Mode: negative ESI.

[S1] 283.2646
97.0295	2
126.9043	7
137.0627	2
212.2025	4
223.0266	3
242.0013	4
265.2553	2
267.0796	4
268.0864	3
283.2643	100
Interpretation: Ion formula probably C18H35O2-. May be an in-source fragment. tR 965 s.

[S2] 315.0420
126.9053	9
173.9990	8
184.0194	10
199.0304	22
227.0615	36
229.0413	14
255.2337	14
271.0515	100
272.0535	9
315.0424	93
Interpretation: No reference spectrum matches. Formula candidates: C10H11N4O6S- 0.61. The first would be C10H12N4O6S as [M-H]-. If C10H11N4O6S-: fragments: 271.0515 C9H11N4O4S-, 229.0413 C7H9N4O3S-, 227.0615 C8H11N4O2S-, 199.0304 C6H7N4O2S-, 184.0194 C6H6N3O2S-, 173.9990 C4H4N3O3S-. Neutral losses: CO2 to 271.0515, C3H2O3 to 229.0413. tR 966 s.

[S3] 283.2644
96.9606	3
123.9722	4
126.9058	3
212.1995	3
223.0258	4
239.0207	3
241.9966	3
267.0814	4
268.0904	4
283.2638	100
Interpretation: Ion formula probably C18H35O2-. May be an in-source fragment. tR 967 s.

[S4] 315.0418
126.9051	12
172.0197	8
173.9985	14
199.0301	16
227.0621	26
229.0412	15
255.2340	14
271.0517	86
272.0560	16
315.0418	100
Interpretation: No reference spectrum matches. Formula candidates: C10H11N4O6S- 0.32. Neutral losses: CO2 to 271.0517, C3H2O3 to 229.0412. tR 967 s.

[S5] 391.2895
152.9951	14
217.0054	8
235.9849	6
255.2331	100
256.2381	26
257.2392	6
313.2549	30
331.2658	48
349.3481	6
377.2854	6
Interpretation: Ion formula probably C24H39O4-. Estimated probability 0.52. tR 969 s.
Peaks:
  255.2331: C16H31O2-
  313.2549: C22H33O- (loss of C2H6O3)
  331.2658: C22H35O2- (loss of C2H4O2)

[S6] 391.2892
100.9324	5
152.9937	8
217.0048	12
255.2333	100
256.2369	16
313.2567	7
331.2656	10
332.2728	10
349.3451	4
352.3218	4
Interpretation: Ion formula probably C24H39O4-. Estimated probability 0.52. tR 970 s.
Peaks:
  255.2333: C16H31O2-
  313.2567: C22H33O- (loss of C2H6O3)
  331.2656: C22H35O2- (loss of C2H4O2)

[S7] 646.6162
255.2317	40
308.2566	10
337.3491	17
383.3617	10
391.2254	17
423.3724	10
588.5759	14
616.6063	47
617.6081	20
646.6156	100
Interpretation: Ion formula probably C42H80NO3-. Estimated probability 0.58. tR 971 s.
Peaks:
  255.2317: C16H31O2-
  337.3491: C23H45O-
  588.5759: C39H74NO2- (loss of C3H6O)
  616.6063: C41H78NO2- (loss of CH2O)
  646.6156: precursor
Chance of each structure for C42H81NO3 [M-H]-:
  CCCCCCCCCC=CCCC=CCC(CO)NC(=O)C(O)CCCCCCCCCCCCCCCCCCCCCC (in silico) (0.19)
  other (0.81)

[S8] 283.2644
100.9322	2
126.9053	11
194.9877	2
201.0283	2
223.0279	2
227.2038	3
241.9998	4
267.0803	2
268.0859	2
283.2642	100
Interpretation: Ion formula probably C18H35O2-. May be an in-source fragment. tR 972 s.

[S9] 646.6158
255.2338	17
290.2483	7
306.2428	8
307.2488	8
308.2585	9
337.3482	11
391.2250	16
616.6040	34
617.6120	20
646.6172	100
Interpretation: Ion formula probably C42H80NO3-. Estimated probability 0.58. tR 974 s.
Peaks:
  255.2338: C16H31O2-
  290.2483: C19H32NO-
  306.2428: C19H32NO2-
  308.2585: C19H34NO2-
  337.3482: C23H45O-
  616.6040: C41H78NO2- (loss of CH2O)
  646.6172: precursor
Chance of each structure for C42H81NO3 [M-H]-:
  CCCCCCCCCC=CCCC=CCC(CO)NC(=O)C(O)CCCCCCCCCCCCCCCCCCCCCC (in silico) (0.19)
  other (0.81)

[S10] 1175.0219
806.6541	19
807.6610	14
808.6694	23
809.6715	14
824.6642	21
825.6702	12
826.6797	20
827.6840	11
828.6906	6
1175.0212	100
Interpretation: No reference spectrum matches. No formula scored well. tR 975 s.

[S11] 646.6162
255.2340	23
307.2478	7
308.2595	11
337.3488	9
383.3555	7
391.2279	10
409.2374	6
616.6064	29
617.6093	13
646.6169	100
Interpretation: Ion formula probably C42H80NO3-. Estimated probability 0.58. tR 975 s.
Peaks:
  255.2340: C16H31O2-
  308.2595: C19H34NO2-
  337.3488: C23H45O-
  383.3555: C24H47O3-
  616.6064: C41H78NO2- (loss of CH2O)
  646.6169: precursor
Chance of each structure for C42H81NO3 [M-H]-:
  CCCCCCCCCC=CCCC=CCC(CO)NC(=O)C(O)CCCCCCCCCCCCCCCCCCCCCC (in silico) (0.19)
  other (0.81)

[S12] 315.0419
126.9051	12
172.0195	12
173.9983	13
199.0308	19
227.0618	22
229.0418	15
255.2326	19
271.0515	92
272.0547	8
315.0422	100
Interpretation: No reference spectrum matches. Formula candidates: C10H11N4O6S- 0.32. Neutral losses: CO2 to 271.0515, C3H2O3 to 229.0418. tR 976 s.

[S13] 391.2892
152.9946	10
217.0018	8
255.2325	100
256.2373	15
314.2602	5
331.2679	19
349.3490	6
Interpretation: Ion formula probably C24H39O4-. Estimated probability 0.52. tR 977 s.
Peaks:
  255.2325: C16H31O2-

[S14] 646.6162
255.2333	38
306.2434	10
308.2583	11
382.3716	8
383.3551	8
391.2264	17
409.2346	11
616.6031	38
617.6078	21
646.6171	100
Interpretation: Ion formula probably C42H80NO3-. Estimated probability 0.58. tR 977 s.
Peaks:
  255.2333: C16H31O2-
  306.2434: C19H32NO2-
  308.2583: C19H34NO2-
  382.3716: C24H48NO2-
  383.3551: C24H47O3-
  616.6031: C41H78NO2- (loss of CH2O)
  646.6171: precursor
Chance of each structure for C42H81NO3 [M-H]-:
  CCCCCCCCCC=CCCC=CCC(CO)NC(=O)C(O)CCCCCCCCCCCCCCCCCCCCCC (in silico) (0.19)
  other (0.81)

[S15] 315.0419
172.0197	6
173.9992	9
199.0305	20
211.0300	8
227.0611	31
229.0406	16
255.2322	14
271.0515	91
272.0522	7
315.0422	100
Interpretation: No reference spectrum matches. Formula candidates: C10H11N4O6S- 0.45. Neutral losses: CO2 to 271.0515, C3H2O3 to 229.0406. tR 977 s.

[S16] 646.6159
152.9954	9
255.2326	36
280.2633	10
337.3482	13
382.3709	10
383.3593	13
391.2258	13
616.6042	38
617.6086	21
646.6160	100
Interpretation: Ion formula probably C42H80NO3-. Estimated probability 0.58. tR 979 s.
Peaks:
  255.2326: C16H31O2-
  280.2633: C18H34NO-
  337.3482: C23H45O-
  382.3709: C24H48NO2-
  616.6042: C41H78NO2- (loss of CH2O)
  646.6160: precursor
Chance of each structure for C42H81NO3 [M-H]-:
  CCCCCCCCCC=CCCC=CCC(CO)NC(=O)C(O)CCCCCCCCCCCCCCCCCCCCCC (in silico) (0.19)
  other (0.81)

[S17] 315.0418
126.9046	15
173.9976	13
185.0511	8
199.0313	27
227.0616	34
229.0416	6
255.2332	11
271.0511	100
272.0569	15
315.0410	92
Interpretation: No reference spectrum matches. Formula candidates: C10H11N4O6S- 0.30. Neutral losses: CO2 to 271.0511. tR 979 s.

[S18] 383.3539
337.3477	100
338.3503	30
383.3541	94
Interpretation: Ion formula C24H47O3-; adduct and structure open. A better scan would help confirm this. Estimated probability 0.98. tR 979 s.
Peaks:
  337.3477: C23H45O- (loss of CH2O2)
  383.3541: precursor

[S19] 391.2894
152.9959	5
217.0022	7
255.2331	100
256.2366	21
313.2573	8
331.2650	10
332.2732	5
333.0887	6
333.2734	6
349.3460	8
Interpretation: Ion formula probably C24H39O4-. Estimated probability 0.54. tR 980 s.
Peaks:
  255.2331: C16H31O2-
  331.2650: C22H35O2- (loss of C2H4O2)

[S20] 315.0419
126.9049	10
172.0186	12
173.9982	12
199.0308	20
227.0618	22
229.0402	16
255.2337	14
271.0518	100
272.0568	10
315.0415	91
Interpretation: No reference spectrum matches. Formula candidates: C10H11N4O6S- 0.56. The first would be C10H12N4O6S as [M-H]-. If C10H11N4O6S-: main product ions: 271.0518 C9H11N4O4S-, 229.0402 C7H9N4O3S-, 227.0618 C8H11N4O2S-, 173.9982 C4H4N3O3S-, 172.0186 C5H6N3O2S-. Neutral losses: CO2 to 271.0518, C3H2O3 to 229.0402. tR 981 s.

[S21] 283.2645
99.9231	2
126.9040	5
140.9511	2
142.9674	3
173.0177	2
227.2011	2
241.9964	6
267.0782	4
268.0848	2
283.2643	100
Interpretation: Ion formula probably C18H35O2-. May be an in-source fragment. tR 981 s.

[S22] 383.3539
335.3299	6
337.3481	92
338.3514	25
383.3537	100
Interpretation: Ion formula C24H47O3-; adduct and structure open. Likely class: Fatty Acyls. A better scan would help confirm this. Estimated probability 0.98. tR 981 s.
Peaks:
  335.3299: C23H43O- (loss of CH4O2)
  337.3481: C23H45O- (loss of CH2O2)
  383.3537: precursor

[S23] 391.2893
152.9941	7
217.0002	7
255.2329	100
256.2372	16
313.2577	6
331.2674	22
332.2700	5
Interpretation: Ion formula probably C24H39O4-. Estimated probability 0.52. tR 982 s.
Peaks:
  255.2329: C16H31O2-
  331.2674: C22H35O2- (loss of C2H4O2)

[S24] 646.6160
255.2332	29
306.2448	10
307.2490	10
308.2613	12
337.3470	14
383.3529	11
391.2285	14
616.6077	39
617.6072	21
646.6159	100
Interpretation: Ion formula probably C42H80NO3-. Estimated probability 0.58. tR 982 s.
Peaks:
  255.2332: C16H31O2-
  306.2448: C19H32NO2-
  308.2613: C19H34NO2-
  337.3470: C23H45O-
  383.3529: C24H47O3-
  616.6077: C41H78NO2- (loss of CH2O)
  646.6159: precursor
Chance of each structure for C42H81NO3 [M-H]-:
  CCCCCCCCCC=CCCC=CCC(CO)NC(=O)C(O)CCCCCCCCCCCCCCCCCCCCCC (in silico) (0.19)
  other (0.81)

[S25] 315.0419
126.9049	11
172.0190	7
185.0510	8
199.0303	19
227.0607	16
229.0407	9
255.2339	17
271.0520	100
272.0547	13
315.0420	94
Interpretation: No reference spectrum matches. Formula candidates: C10H11N4O6S- 0.36. Neutral losses: CO2 to 271.0520. tR 982 s.

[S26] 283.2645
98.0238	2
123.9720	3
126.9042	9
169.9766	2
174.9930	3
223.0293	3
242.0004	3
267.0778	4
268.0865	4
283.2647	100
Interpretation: Ion formula probably C18H35O2-. May be an in-source fragment. tR 982 s.

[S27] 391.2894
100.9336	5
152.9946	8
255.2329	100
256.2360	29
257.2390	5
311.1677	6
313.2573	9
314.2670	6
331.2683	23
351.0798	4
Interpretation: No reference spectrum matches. Formula candidates: C21H43O4S- 0.11. Neutral losses: C2H4O2 to 331.2683. tR 983 s.

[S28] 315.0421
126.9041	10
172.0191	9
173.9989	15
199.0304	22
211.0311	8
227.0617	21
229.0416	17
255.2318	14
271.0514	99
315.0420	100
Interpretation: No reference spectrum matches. Formula candidates: C10H11N4O6S- 0.26. Neutral losses: CO2 to 271.0514, C3H2O3 to 229.0416. tR 984 s.

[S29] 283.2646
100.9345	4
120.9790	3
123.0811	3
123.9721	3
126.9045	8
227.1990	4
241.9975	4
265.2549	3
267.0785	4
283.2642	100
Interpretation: Ion formula probably C18H35O2-. May be an in-source fragment. tR 984 s.

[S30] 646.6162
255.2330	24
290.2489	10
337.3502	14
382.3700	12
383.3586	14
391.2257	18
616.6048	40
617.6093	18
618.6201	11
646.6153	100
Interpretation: Ion formula probably C42H80NO3-. Estimated probability 0.58. tR 985 s.
Peaks:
  255.2330: C16H31O2-
  290.2489: C19H32NO-
  337.3502: C23H45O-
  382.3700: C24H48NO2-
  616.6048: C41H78NO2- (loss of CH2O)
  618.6201: C41H80NO2- (loss of CO)
  646.6153: precursor
Chance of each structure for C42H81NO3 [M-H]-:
  CCCCCCCCCC=CCCC=CCC(CO)NC(=O)C(O)CCCCCCCCCCCCCCCCCCCCCC (in silico) (0.19)
  other (0.81)

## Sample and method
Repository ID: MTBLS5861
